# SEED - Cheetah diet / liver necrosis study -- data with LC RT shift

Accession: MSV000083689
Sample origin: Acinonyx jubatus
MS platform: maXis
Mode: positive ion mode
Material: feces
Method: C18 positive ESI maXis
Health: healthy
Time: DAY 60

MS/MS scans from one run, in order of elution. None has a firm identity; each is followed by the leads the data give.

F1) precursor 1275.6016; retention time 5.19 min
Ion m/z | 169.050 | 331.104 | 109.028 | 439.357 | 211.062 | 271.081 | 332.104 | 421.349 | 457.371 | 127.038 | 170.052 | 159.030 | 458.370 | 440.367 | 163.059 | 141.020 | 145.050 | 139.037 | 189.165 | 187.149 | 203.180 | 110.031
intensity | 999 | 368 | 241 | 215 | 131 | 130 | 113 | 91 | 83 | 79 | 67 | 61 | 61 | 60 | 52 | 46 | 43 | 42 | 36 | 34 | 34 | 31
ann | C8H9O4+ | C14H19O9+ | C6H5O2+ | C30H47O2+ | - | C12H15O7+ | C21H16O4+• | - | - | - | - | C6H7O5+ | - | - | - | - | C6H9O4+ | - | - | - | - | -
Annotation: Likely Soyasaponin Af, CC(=O)OCC1OC(OC2C(O)COC(OC3C(O)C(C)(C)CC4C5=CCC6C7(C)CCC(OC8OC(C(=O)O)C(O)C(O)C8OC8OC(CO)C(O)C(O)C8O)C(C)(CO)C7CCC6(C)C5(C)CCC43C)C2O)C(OC(C)=O)C(OC(C)=O)C1OC(C)=O or a close isomer (C61H94O28, [M+H]+). Likely class: Organooxygen compounds. Estimated probability 0.78.
Chance of each structure for C61H94O28 [M+H]+: 0.78 Soyasaponin Af, CC(=O)OCC1OC(OC2C(O)COC(OC3C(O)C(C)(C)CC4C5=CCC6C7(C)CCC(OC8OC(C(=O)O)C(O)C(O)C8OC8OC(CO)C(O)C(O)C8O)C(C)(CO)C7CCC6(C)C5(C)CCC43C)C2O)C(OC(C)=O)C(OC(C)=O)C1OC(C)=O; 0.22 not listed

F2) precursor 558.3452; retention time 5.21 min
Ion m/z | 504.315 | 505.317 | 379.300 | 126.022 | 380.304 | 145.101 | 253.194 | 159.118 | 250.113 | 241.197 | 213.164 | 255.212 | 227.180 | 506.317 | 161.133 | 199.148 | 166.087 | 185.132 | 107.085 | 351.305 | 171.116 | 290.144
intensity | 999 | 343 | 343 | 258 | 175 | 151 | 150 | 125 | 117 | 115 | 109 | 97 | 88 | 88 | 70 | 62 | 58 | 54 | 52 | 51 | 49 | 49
ann | C29H46NO4S+ | - | C27H39O+ | C2H8NO3S+ | - | C11H13+ | C19H25+ | - | - | - | C16H21+ | C19H27+ | C17H23+ | - | C12H17+ | C15H19+ | - | C14H17+ | C8H11+ | C26H39+ | C13H15+ | -
Annotation: Ion C29H52NO7S+, likely [M+H]+ of C29H51NO7S; structure open. Likely class: Steroids and steroid derivatives. Estimated probability 0.90.
Chance of each structure for C29H51NO7S [M+H]+: 0.44 CC(CCCC(C)C1CCC2C3C(O)CC4CC(O)CCC4(C)C3CC(O)C12C)C(=O)NCCS(=O)(=O)O; 0.56 not listed

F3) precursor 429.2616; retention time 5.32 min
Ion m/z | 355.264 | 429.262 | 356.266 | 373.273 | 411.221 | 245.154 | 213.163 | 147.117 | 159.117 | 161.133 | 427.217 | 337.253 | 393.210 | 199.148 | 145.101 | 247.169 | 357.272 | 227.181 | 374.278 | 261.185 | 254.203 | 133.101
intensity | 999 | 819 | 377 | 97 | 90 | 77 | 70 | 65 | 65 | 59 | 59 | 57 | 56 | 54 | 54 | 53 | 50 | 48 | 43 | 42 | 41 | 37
ann | C24H35O2+ | precursor | - | - | - | C16H21O2+ | C16H21+ | C11H15+ | C12H15+ | C12H17+ | - | C24H33O+ | - | C15H19+ | C11H13+ | C16H23O2+ | - | - | - | C17H25O2+ | - | -
Annotation: Ion formula C24H38NaO5+; adduct and structure open. This scan alone may not settle the call. Estimated probability 0.96.

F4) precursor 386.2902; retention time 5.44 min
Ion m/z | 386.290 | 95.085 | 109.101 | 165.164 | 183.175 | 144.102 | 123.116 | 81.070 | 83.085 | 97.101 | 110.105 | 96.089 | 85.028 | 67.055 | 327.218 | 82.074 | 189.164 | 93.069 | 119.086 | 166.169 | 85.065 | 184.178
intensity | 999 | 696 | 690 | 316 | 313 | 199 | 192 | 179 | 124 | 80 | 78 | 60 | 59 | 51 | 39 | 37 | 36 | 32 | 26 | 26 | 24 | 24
ann | precursor | C7H11+ | C8H13+ | C12H21+ | C12H23O+ | C7H14NO2+ | C9H15+ | C6H9+ | C6H11+ | C7H13+ | - | - | C4H5O2+ | C5H7+ | - | - | C14H21+ | C7H9+ | - | - | - | -
Annotation: Ion C21H40NO5+, likely [M+H]+ of C21H39NO5; structure open. Estimated probability 0.85.

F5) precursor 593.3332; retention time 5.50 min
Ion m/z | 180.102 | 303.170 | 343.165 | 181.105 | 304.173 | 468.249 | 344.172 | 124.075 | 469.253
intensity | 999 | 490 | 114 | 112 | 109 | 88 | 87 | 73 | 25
ann | C10H14NO2+ | C17H23N2O3+ | C19H23N2O4+ | - | - | C26H34N3O5+ | - | C7H10NO+ | -
Annotation: Tentatively Urobilinogen, CCC1=C(C)C(Cc2[nH]c(Cc3[nH]c(CC4NC(=O)C(C)=C4CC)c(C)c3CCC(=O)O)c(CCC(=O)O)c2C)NC1=O (C33H44N4O6, [M+H]+). Likely class: Tetrapyrroles and derivatives. Estimated probability 0.69.
Chance of each structure for C33H44N4O6 [M+H]+: 0.69 Urobilinogen, CCC1=C(C)C(Cc2[nH]c(Cc3[nH]c(CC4NC(=O)C(C)=C4CC)c(C)c3CCC(=O)O)c(CCC(=O)O)c2C)NC1=O; 0.06 CCC1=C(C)C(Cc2[nH]c(Cc3[nH]c(CC4NC(=O)C(CC)=C4C)c(C)c3CCC(=O)O)c(CCC(=O)O)c2C)NC1=O; 0.25 not listed

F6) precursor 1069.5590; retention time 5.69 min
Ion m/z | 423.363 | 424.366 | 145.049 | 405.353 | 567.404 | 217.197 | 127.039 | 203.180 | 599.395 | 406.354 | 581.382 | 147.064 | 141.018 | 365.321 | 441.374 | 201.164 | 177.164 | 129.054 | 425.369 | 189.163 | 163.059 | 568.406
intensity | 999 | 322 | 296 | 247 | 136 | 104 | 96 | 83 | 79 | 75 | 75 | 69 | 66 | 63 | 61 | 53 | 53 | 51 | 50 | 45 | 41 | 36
ann | C30H47O+ | - | C6H9O4+ | - | - | - | C6H7O3+ | C15H23+ | C36H55O7+ | - | - | C6H11O4+ | C6H5O4+ | C27H41+ | C30H49O2+ | C15H21+ | C13H21+ | C6H9O3+ | - | C14H21+ | - | -
Annotation: Likely Soyasaponin bg, CC1=C(O)C(=O)CC(OC2CC(C)(C)CC3C4=CCC5C6(C)CCC(OC7OC(C(=O)O)C(O)C(O)C7OC7OC(CO)C(O)C(O)C7OC7OC(C)C(O)C(O)C7O)C(C)(CO)C6CCC5(C)C4(C)CCC23C)O1 or a close isomer (C54H84O21, [M+H]+). Estimated probability 0.72.
Chance of each structure for C54H84O21 [M+H]+: 0.72 Soyasaponin bg, CC1=C(O)C(=O)CC(OC2CC(C)(C)CC3C4=CCC5C6(C)CCC(OC7OC(C(=O)O)C(O)C(O)C7OC7OC(CO)C(O)C(O)C7OC7OC(C)C(O)C(O)C7O)C(C)(CO)C6CCC5(C)C4(C)CCC23C)O1; 0.28 not listed

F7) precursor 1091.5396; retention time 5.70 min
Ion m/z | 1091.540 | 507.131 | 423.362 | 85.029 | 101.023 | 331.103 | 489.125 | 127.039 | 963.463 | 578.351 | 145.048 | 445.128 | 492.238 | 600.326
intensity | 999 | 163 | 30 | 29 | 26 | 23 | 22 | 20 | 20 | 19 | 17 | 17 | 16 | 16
ann | precursor | C18H28NaO15+ | C30H47O+ | C4H5O2+ | C4H5O3+ | C14H19O9+ | - | C6H7O3+ | - | - | - | C26H21O7+ | - | -
Annotation: [M+Na]+ of C54H84O21; a weak lead is Soyasaponin bg, CC1=C(O)C(=O)CC(OC2CC(C)(C)CC3C4=CCC5C6(C)CCC(OC7OC(C(=O)O)C(O)C(O)C7OC7OC(CO)C(O)C(O)C7OC7OC(C)C(O)C(O)C7O)C(C)(CO)C6CCC5(C)C4(C)CCC23C)O1 or something close to it. Estimated probability 0.68.
Chance of each structure for C54H84O21 [M+Na]+: 0.68 Soyasaponin bg, CC1=C(O)C(=O)CC(OC2CC(C)(C)CC3C4=CCC5C6(C)CCC(OC7OC(C(=O)O)C(O)C(O)C7OC7OC(CO)C(O)C(O)C7OC7OC(C)C(O)C(O)C7O)C(C)(CO)C6CCC5(C)C4(C)CCC23C)O1; 0.32 not listed

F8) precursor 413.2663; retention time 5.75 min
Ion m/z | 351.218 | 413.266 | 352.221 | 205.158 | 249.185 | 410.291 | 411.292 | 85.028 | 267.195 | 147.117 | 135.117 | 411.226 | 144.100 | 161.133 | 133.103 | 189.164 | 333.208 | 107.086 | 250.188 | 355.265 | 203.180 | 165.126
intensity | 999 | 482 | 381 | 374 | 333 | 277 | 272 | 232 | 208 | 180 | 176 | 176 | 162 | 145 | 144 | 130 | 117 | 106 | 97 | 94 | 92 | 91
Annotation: Best ion formula, uncertain: C24H38NaO4+.

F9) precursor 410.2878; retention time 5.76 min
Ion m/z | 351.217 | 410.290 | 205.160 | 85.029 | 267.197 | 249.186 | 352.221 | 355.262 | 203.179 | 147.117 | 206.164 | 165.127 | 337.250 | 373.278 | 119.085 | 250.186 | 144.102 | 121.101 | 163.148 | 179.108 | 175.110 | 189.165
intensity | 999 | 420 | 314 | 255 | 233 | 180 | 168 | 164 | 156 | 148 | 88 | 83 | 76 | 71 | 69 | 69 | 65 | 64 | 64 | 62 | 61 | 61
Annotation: Best ion formula, uncertain: C21H41NNaO5+. This ion alone may not settle the call.

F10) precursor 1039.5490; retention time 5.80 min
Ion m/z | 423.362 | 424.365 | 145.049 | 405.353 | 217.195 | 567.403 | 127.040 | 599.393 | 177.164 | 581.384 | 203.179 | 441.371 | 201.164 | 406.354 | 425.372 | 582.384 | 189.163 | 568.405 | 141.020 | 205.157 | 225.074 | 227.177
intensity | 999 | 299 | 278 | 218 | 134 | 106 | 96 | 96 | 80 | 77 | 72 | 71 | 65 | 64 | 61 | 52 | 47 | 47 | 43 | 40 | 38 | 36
ann | C30H47O+ | - | C6H9O4+ | C30H45+ | C16H25+ | - | C6H7O3+ | C36H55O7+ | C13H21+ | C36H53O6+ | C15H23+ | C30H49O2+ | C15H21+ | - | - | - | C14H21+ | - | - | - | - | -
Annotation: Likely 3-Rha(1-2)Ara(1-2)GluA-22-DDMP Soyasaponenol B (NMR), CC1=C(O)C(=O)CC(OC2CC(C)(C)CC3C4=CCC5C6(C)CCC(OC7OC(C(=O)O)C(O)C(O)C7OC7OCC(O)C(O)C7OC7OC(C)C(O)C(O)C7O)C(C)(CO)C6CCC5(C)C4(C)CCC23C)O1 or a close isomer (C53H82O20, [M+H]+). Likely class: Organooxygen compounds. Estimated probability 0.80.
Chance of each structure for C53H82O20 [M+H]+: 0.80 3-Rha(1-2)Ara(1-2)GluA-22-DDMP Soyasaponenol B (NMR), CC1=C(O)C(=O)CC(OC2CC(C)(C)CC3C4=CCC5C6(C)CCC(OC7OC(C(=O)O)C(O)C(O)C7OC7OCC(O)C(O)C7OC7OC(C)C(O)C(O)C7O)C(C)(CO)C6CCC5(C)C4(C)CCC23C)O1; 0.20 not listed

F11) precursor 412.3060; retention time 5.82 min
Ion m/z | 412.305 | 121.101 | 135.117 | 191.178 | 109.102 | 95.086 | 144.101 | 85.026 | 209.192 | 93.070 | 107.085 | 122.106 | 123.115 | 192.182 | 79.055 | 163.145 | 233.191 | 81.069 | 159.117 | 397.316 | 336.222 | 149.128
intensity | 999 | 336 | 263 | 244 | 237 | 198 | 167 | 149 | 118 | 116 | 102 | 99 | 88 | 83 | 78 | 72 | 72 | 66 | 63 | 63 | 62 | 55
ann | precursor | C9H13+ | C10H15+ | - | C8H13+ | C7H11+ | C7H14NO2+ | - | - | C7H9+ | C8H11+ | - | - | - | C6H7+ | - | - | - | C12H15+ | - | - | -
Annotation: A weak lead: CAR 16:2;O, C23H41NO5, [M+H]+. Estimated probability 0.53.

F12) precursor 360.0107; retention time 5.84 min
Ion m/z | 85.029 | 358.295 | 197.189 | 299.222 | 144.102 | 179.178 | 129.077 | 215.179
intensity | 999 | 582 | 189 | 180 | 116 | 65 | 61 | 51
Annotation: By mass alone: 144.102 C7H14NO2+, 85.029 C4H5O2+.

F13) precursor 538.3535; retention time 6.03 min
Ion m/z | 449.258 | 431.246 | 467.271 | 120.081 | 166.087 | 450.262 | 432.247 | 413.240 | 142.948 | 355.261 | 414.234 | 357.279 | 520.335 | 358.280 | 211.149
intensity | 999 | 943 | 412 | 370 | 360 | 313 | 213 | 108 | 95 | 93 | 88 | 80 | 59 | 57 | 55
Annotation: Ion formula C33H48NO5+; adduct and structure open. This scan alone may not settle the call.

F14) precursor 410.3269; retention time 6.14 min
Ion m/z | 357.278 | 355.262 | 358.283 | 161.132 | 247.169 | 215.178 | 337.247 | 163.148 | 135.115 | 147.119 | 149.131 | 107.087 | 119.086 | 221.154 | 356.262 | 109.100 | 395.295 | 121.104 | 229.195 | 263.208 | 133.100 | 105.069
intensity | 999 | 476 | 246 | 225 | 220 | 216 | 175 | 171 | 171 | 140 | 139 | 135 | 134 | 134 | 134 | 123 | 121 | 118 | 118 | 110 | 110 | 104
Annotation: Ion formula C24H44NO4+; adduct and structure open. This scan alone may not settle the call.

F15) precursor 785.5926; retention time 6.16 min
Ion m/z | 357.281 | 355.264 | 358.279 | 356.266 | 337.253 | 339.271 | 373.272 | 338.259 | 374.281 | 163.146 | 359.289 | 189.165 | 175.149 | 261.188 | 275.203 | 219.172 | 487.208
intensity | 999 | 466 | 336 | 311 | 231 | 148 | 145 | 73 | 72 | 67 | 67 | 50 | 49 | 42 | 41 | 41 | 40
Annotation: Ion formula C48H81O8+; adduct and structure open. This scan alone may not settle the call.
